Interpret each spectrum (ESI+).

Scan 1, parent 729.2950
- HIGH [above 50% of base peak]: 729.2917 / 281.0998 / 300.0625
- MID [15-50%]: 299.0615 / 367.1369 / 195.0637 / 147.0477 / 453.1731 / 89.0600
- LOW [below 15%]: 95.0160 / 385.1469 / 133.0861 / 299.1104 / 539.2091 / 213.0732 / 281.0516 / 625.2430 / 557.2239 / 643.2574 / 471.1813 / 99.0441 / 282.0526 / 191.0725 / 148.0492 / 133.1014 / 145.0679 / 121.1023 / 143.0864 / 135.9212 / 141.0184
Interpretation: By mass alone: 133.0861 C6H13O3+, 99.0441 C5H7O2+, 89.0600 C4H9O2+. Retention time: 562 s.

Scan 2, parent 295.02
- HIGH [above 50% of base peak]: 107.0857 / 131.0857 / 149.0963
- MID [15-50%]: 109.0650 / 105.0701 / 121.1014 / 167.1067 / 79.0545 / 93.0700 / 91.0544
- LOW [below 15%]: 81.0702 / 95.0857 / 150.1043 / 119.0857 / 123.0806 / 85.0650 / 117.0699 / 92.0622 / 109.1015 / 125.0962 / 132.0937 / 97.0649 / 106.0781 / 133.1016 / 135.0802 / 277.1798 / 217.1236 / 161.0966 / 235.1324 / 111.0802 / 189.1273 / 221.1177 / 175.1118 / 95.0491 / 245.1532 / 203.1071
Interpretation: By mass alone: 109.0650 C7H9O+, 97.0649 C6H9O+, 93.0700 C7H9+, 91.0544 C7H7+, 85.0650 C5H9O+, 81.0702 C6H9+, 79.0545 C6H7+. Retention time: 548 s.

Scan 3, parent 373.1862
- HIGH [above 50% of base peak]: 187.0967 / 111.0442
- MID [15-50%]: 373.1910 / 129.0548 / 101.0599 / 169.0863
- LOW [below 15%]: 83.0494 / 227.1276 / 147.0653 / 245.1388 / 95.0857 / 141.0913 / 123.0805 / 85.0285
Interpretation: The ion at 187.0967 would be the monomer if this is a proton-bound dimer. By mass alone: 129.0548 C6H9O3+, 111.0442 C6H7O2+, 101.0599 C5H9O2+, 83.0494 C5H7O+. Retention time: 542 s.

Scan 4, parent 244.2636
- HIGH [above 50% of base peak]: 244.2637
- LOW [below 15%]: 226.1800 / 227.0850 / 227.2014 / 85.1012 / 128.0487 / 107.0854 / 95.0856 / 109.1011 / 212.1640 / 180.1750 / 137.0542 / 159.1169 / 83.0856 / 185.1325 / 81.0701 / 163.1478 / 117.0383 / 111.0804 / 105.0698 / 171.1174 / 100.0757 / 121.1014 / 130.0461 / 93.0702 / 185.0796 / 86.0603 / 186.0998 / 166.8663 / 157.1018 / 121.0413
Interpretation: By mass alone: 85.1012 C6H13+. Retention time: 548 s.

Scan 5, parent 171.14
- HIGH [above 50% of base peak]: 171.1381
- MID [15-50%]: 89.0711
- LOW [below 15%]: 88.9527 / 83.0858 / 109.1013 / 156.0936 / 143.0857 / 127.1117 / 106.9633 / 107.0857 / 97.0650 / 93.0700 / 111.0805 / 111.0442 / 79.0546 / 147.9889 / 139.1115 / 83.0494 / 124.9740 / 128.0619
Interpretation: By mass alone: 111.0805 C7H11O+, 109.1013 C8H13+, 97.0650 C6H9O+, 83.0858 C6H11+. Retention time: 543 s.

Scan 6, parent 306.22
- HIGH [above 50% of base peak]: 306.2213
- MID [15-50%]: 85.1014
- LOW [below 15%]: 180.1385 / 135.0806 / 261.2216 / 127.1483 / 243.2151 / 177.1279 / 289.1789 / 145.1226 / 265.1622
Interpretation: By mass alone: 127.1483 C9H19+, 85.1014 C6H13+. Retention time: 561 s.

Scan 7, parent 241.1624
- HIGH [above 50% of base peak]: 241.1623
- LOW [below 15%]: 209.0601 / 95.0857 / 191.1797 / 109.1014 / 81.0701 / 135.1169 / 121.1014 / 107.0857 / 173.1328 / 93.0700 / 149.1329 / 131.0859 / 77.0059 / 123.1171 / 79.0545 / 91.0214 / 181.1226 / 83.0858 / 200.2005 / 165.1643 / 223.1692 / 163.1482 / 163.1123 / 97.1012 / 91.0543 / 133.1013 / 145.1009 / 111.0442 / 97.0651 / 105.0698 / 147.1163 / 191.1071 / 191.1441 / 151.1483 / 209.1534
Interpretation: By mass alone: 165.1643 C12H21+, 163.1482 C12H19+, 151.1483 C11H19+, 149.1329 C11H17+, 135.1169 C10H15+, 123.1171 C9H15+, 121.1014 C9H13+, 109.1014 C8H13+, 107.0857 C8H11+, 97.1012 C7H13+, 97.0651 C6H9O+, 95.0857 C7H11+, 93.0700 C7H9+, 83.0858 C6H11+, 81.0701 C6H9+, 79.0545 C6H7+. Retention time: 554 s.

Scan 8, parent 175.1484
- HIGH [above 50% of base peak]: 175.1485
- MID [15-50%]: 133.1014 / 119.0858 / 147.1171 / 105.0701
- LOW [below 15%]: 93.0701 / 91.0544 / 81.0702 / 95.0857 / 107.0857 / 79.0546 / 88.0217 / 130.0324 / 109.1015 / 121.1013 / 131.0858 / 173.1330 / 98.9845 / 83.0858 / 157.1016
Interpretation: By mass alone: 147.1171 C11H15+, 133.1014 C10H13+, 121.1013 C9H13+, 119.0858 C9H11+, 109.1015 C8H13+, 107.0857 C8H11+, 105.0701 C8H9+, 95.0857 C7H11+, 93.0701 C7H9+, 91.0544 C7H7+, 81.0702 C6H9+, 79.0546 C6H7+. Retention time: 560 s.

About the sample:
Source given for the study: environmental samples
Acquired on: Q Exactive
Extract: solid-phase extraction (PPL)
Setting: coral reef, Moorea
Material: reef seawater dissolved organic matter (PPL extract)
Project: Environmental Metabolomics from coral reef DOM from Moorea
